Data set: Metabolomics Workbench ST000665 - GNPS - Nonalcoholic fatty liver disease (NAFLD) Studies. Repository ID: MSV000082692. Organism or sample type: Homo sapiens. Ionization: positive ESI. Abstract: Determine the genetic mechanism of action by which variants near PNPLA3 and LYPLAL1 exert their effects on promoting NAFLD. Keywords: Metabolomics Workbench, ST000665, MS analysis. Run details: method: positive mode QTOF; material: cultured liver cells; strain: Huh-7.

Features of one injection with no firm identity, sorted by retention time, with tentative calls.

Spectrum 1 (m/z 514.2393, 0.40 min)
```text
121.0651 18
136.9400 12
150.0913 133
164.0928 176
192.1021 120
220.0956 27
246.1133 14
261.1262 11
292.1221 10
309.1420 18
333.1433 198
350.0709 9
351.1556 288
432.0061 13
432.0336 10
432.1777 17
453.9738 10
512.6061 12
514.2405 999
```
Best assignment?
[M+H]+ of C24H31N7O6, probably N-Acetylpuromycin, COc1ccc(CC(NC(C)=O)C(=O)NC2C(CO)OC(n3cnc4c(N(C)C)ncnc43)C2O)cc1. Likely class: Purine nucleosides.
Peak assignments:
  121.0651 C8H9O+ methoxybenzyl
  150.0913 C9H12NO+
  192.1021 C11H14NO2+ from *C(Cc1ccc(OC)cc1)NC(C)=O
  220.0956 C8H10N7O+
  246.1133 C14H16NO3+
  432.1777 C22H22N7O3+ loss of C2H10O3
  514.2405 precursor
Ranked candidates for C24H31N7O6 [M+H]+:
  N-Acetylpuromycin, COc1ccc(CC(NC(C)=O)C(=O)NC2C(CO)OC(n3cnc4c(N(C)C)ncnc43)C2O)cc1 (0.76)
  other (0.24)

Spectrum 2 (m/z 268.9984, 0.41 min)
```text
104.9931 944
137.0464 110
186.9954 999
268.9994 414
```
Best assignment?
Reads as salt cluster ion (C6H9O6Na4+).

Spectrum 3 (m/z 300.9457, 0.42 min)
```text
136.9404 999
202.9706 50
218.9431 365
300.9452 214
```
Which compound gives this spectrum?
Likely inorganic or metal-containing ion.

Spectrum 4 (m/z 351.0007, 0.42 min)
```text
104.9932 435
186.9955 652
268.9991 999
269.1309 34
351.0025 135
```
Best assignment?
Reads as salt cluster ion (C8H12O8Na5+).

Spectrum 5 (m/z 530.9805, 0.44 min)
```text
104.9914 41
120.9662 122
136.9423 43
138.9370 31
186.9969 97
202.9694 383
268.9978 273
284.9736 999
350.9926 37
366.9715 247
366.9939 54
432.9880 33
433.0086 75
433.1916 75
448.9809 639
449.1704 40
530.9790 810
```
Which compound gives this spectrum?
Likely inorganic or metal-containing ion.

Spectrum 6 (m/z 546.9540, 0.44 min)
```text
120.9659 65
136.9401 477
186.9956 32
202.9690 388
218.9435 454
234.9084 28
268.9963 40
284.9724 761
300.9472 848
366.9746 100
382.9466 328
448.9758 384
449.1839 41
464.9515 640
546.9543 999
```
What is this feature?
Likely inorganic or metal-containing ion.

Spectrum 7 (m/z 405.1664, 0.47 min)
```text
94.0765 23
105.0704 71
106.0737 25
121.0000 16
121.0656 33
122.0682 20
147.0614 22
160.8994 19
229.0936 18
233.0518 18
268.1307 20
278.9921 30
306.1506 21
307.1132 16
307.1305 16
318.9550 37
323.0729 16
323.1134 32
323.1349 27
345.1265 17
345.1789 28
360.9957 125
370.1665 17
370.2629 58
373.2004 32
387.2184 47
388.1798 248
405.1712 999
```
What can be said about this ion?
Fragments with one fitting formula: 121.0656 C8H9O+, 105.0704 C8H9+.

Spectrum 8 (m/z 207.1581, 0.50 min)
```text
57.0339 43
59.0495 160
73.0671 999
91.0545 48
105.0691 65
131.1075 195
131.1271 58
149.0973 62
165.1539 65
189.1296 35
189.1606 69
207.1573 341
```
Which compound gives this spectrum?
Best ion formula, uncertain: C10H23O4+. This scan alone may not settle the call. Some main peaks are unassigned, so the spectrum may be mixed.

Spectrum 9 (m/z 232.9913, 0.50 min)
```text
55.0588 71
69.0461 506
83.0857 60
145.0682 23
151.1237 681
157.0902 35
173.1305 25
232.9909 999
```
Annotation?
No confident match or formula.

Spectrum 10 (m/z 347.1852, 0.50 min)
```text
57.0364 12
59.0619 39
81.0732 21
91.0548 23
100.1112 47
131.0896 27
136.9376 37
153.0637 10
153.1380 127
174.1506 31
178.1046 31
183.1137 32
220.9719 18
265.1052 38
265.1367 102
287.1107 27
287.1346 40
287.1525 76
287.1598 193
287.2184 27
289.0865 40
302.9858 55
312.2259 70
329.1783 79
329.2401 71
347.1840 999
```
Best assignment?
Best ion formula, uncertain: C20H27O5+.

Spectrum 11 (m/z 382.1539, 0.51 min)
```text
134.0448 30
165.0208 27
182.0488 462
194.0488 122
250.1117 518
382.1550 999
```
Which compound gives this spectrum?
[M+H]+ of C16H23N5O4S, probably CSc1nc(NCC=C(C)C)c2ncn(C3OC(CO)C(O)C3O)c2n1. Likely class: Purine nucleosides.
Peak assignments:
  134.0448 C4H8NO4+
  182.0488 C5H12NO4S+
  382.1550 precursor
Ranked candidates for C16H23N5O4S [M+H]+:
  CSc1nc(NCC=C(C)C)c2ncn(C3OC(CO)C(O)C3O)c2n1 (0.78)
  other (0.22)

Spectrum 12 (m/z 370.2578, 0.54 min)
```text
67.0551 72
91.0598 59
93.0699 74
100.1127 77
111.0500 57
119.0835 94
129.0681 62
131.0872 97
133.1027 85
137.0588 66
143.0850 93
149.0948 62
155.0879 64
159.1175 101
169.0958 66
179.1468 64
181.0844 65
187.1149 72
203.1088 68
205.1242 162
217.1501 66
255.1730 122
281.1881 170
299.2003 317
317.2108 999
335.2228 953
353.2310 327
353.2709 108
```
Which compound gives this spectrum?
Losses from the precursor: NH3 to 353.2310, H2O + NH3 to 335.2228. Ranked ion formulas (unconfirmed): C20H36NO5+ (61% of fragment height). Under C20H36NO5+: fragments: 353.2310 C20H33O5+, 335.2228 C20H31O4+, 317.2108 C20H29O3+, 299.2003 C20H27O2+, 159.1175 C12H15+, 143.0850 C11H11+, 133.1027 C10H13+, 93.0699 C7H9+, 67.0551 C5H7+.

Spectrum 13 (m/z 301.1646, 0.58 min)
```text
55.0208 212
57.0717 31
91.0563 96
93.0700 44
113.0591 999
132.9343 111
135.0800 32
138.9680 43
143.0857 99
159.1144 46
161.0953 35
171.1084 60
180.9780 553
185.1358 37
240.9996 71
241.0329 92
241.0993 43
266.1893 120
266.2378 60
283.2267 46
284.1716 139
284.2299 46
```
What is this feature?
Best ion formula, uncertain: C15H25O6+.

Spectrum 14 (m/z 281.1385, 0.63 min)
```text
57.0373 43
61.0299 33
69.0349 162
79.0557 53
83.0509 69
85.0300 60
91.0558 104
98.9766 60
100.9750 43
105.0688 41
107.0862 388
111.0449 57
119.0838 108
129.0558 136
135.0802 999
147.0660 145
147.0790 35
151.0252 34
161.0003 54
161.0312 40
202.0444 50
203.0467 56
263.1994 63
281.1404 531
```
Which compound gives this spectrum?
Best ion formula, uncertain: C15H21O5+. This spectrum alone may not be enough to confirm it.
Peak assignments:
  107.0862 C8H11+
  111.0449 C6H7O2+
  129.0558 C6H9O3+
  135.0802 C9H11O+
  147.0660 C6H11O4+
  281.1404 precursor

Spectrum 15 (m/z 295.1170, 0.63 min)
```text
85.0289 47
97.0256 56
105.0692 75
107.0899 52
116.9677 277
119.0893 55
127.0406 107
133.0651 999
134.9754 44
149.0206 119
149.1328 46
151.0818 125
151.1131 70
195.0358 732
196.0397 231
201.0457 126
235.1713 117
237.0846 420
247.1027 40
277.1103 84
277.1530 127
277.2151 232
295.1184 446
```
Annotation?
Losses from the precursor: C6H10O5 to 133.0651. Fragments with one fitting formula: 151.1131 C10H15O+.

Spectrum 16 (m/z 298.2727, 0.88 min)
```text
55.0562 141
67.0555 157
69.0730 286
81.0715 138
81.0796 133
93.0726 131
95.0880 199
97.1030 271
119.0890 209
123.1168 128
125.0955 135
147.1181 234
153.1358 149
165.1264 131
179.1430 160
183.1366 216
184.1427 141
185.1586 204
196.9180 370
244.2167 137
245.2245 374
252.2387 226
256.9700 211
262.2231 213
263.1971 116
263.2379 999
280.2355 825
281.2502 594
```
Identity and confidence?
Fragments with one fitting formula: 123.1168 C9H15+, 67.0555 C5H7+.

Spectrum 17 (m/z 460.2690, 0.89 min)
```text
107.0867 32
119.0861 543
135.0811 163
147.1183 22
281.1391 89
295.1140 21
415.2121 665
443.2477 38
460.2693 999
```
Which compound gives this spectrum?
Best ion formula, uncertain: C26H38NO6+.
Peak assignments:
  107.0867 C8H11+
  119.0861 C9H11+
  135.0811 C9H11O+
  281.1391 C15H21O5+
  415.2121 C24H31O6+ loss of C2H7N
  460.2693 precursor

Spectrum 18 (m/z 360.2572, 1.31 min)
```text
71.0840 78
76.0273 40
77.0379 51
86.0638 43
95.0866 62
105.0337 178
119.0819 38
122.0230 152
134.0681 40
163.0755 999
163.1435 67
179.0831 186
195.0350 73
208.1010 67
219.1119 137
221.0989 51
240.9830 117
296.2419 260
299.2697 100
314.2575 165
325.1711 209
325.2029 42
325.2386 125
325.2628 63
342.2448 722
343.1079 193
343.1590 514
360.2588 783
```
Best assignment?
Best ion formula, uncertain: C19H38NO3S+.

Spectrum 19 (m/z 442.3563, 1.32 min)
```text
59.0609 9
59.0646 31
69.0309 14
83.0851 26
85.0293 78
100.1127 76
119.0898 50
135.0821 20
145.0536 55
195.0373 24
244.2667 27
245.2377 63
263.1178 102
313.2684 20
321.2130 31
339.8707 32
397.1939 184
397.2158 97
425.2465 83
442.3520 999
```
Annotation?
Fragments with one fitting formula: 100.1127 C6H14N+, 85.0293 C4H5O2+, 83.0851 C6H11+.
